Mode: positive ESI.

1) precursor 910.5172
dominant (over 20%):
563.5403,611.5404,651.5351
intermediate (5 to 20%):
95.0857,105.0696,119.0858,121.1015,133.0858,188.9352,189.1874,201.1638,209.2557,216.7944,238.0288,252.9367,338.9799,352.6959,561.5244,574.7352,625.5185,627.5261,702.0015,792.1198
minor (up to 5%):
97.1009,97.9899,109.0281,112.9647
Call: Best ion formula, uncertain: C47H76NO16+. Estimated probability 0.54. Retention 778 s. Collision energy 35.
Peaks: 651.5351 C43H71O4+; 625.5185 C41H69O4+; 611.5404 C41H71O3+; 563.5403 C37H71O3+; 561.5244 C37H69O3+; 201.1638 C15H21+; 121.1015 C9H13+; 119.0858 C9H11+; 109.0281 C6H5O2+; 105.0696 C8H9+; 97.1009 C7H13+; 95.0857 C7H11+

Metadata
Source: Homo sapiens
MS platform: Obitrap ID-X Tribrid
Study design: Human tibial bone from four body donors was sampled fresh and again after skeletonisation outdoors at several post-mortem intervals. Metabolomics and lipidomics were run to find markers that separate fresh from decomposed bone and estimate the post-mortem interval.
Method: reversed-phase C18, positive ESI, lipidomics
Clinical group: deceased body donor
Decomposition stage: Fresh
Time: 2-10 days (fresh, pre-placement)
Material: tibial bone
Study: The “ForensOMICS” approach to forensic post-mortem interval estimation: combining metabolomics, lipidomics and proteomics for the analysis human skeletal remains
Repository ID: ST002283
